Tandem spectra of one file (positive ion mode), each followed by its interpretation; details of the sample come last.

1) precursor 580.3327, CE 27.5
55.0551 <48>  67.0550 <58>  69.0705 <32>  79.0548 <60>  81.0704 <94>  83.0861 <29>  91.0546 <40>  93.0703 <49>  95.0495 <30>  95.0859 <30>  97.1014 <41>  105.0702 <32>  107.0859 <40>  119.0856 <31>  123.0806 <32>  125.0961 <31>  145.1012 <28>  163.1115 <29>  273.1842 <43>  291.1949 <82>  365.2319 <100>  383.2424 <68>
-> Likely formula C27H46O12 ([M+NH4]+, ion C27H50NO12+). Estimated probability 0.99.
Peak assignments: 55.0551 C4H7+; 67.0550 C5H7+; 69.0705 C5H9+; 79.0548 C6H7+; 81.0704 C6H9+; 83.0861 C6H11+; 91.0546 C7H7+; 93.0703 C7H9+; 95.0495 C6H7O+; 95.0859 C7H11+; 97.1014 C7H13+; 105.0702 C8H9+; 107.0859 C8H11+; 119.0856 C9H11+; 123.0806 C8H11O+; 125.0961 C8H13O+; 145.1012 C11H13+; 163.1115 C11H15O+; 273.1842 C18H25O2+; 291.1949 C18H27O3+; 383.2424 C21H35O6+

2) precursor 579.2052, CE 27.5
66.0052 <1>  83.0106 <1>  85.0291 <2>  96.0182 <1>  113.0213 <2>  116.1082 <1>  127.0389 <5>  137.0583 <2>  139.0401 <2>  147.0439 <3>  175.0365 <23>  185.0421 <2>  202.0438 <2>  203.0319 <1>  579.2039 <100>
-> Likely formula C26H36O13 ([M+Na]+, ion C26H36NaO13+). Estimated probability 0.88.
Peak assignments: 83.0106 C2H4NaO2+; 85.0291 C4H5O2+; 113.0213 C3H6NaO3+; 127.0389 C6H7O3+; 137.0583 C6H10NaO2+; 147.0439 C9H7O2+; 175.0365 C8H8NaO3+; 185.0421 C6H10NaO5+; 203.0319 C9H8NaO4+; 579.2039 precursor

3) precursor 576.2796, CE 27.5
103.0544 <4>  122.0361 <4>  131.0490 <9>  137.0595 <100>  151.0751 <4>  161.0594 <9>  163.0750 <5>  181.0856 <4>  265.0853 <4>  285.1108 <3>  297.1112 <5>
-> Tentatively COc1cc(CC(CO)C(CO)Cc2ccc(OC(CO)C(O)c3ccc(O)c(OC)c3)c(OC)c2)ccc1O or a related isomer (C30H38O10, [M+NH4]+). Likely class: Dibenzylbutane lignans. Estimated probability 0.52.
Peak assignments: 103.0544 C8H7+; 131.0490 C9H7O+; 137.0595 C8H9O2+; 161.0594 C10H9O2+; 163.0750 C10H11O2+; 181.0856 C10H13O3+; 297.1112 C18H17O4+
Possible structures for C30H38O10 [M+NH4]+ (probability): COc1cc(CC(CO)C(CO)Cc2ccc(OC(CO)C(O)c3ccc(O)c(OC)c3)c(OC)c2)ccc1O 0.33; something else 0.67

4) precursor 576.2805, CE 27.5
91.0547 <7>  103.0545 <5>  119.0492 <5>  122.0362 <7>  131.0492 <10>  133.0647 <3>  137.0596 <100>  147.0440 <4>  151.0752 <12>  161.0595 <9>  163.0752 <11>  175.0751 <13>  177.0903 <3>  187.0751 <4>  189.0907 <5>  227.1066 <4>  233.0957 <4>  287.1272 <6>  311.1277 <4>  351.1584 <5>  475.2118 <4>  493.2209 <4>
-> Tentatively COc1cc(CC(CO)C(CO)Cc2ccc(OC(CO)C(O)c3ccc(O)c(OC)c3)c(OC)c2)ccc1O or a related isomer (C30H38O10, [M+NH4]+). Likely class: Dibenzylbutane lignans. Estimated probability 0.52.
Peak assignments: 91.0547 C7H7+; 103.0545 C8H7+; 119.0492 C8H7O+; 131.0492 C9H7O+; 137.0596 C8H9O2+; 151.0752 C9H11O2+; 161.0595 C10H9O2+; 163.0752 C10H11O2+; 175.0751 C11H11O2+; 187.0751 C12H11O2+; 189.0907 C12H13O2+; 233.0957 C17H13O+; 287.1272 C17H19O4+; 351.1584 C22H23O4+; 493.2209 C29H33O7+ (CH9NO3 lost)
Possible structures for C30H38O10 [M+NH4]+ (probability): COc1cc(CC(CO)C(CO)Cc2ccc(OC(CO)C(O)c3ccc(O)c(OC)c3)c(OC)c2)ccc1O 0.33; something else 0.67

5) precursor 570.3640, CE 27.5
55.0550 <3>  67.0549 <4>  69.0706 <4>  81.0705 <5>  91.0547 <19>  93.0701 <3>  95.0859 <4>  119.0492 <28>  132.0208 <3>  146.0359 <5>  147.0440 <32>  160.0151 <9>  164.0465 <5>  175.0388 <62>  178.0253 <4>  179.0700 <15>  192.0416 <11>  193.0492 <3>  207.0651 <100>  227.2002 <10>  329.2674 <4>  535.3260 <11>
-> Precursor loses H2O + NH3 to 535.3260. Low-mass fragments fit 91.0547 C7H7+, 81.0705 C6H9+. Commonly read as 91.0547 (benzyl or tropylium), though other structures fit.

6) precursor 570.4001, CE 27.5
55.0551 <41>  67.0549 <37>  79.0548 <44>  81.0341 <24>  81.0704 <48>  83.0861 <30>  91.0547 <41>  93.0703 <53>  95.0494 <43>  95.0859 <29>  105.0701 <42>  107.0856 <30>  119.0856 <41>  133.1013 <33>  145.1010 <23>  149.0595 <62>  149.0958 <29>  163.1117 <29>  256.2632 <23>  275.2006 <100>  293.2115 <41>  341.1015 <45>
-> Ion formula probably C31H56NO8+. Estimated probability 0.77.
Peak assignments: 55.0551 C4H7+; 67.0549 C5H7+; 79.0548 C6H7+; 81.0341 C5H5O+; 81.0704 C6H9+; 83.0861 C6H11+; 91.0547 C7H7+; 93.0703 C7H9+; 95.0494 C6H7O+; 95.0859 C7H11+; 105.0701 C8H9+; 107.0856 C8H11+; 119.0856 C9H11+; 133.1013 C10H13+; 145.1010 C11H13+; 149.0595 C9H9O2+; 149.0958 C10H13O+; 163.1117 C11H15O+; 256.2632 C16H34NO+; 275.2006 C18H27O2+; 293.2115 C18H29O3+

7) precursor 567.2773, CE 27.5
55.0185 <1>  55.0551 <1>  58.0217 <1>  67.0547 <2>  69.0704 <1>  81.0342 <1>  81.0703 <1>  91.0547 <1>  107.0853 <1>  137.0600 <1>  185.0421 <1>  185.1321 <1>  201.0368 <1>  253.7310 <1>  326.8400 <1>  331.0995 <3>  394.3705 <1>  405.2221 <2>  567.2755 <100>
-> Ion formula probably C27H44NaO11+. Estimated probability 0.81.
Peak assignments: 55.0185 C3H3O+; 55.0551 C4H7+; 67.0547 C5H7+; 69.0704 C5H9+; 81.0342 C5H5O+; 81.0703 C6H9+; 91.0547 C7H7+; 107.0853 C8H11+; 137.0600 C8H9O2+; 185.0421 C6H10NaO5+; 185.1321 C14H17+; 201.0368 C6H10NaO6+; 331.0995 C12H20NaO9+; 567.2755 precursor

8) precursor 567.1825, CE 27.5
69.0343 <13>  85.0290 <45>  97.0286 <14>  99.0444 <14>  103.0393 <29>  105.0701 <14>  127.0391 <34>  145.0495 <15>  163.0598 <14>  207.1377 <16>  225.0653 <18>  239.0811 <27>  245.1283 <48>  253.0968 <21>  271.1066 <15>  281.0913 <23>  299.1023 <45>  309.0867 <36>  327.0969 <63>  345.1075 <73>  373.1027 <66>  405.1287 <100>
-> Tentative formulas, best first: C25H31N2O13+ 0.25. Precursor loses C6H10O5 to 405.1287. Low-mass fragments fit 127.0391 C6H7O3+, 105.0701 C8H9+, 103.0393 C4H7O3+, 99.0444 C5H7O2+, 97.0286 C5H5O2+, 85.0290 C4H5O2+.

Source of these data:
Source given for the study: Cycas revoluta
Mass spectrometer: Q Exactive
Project: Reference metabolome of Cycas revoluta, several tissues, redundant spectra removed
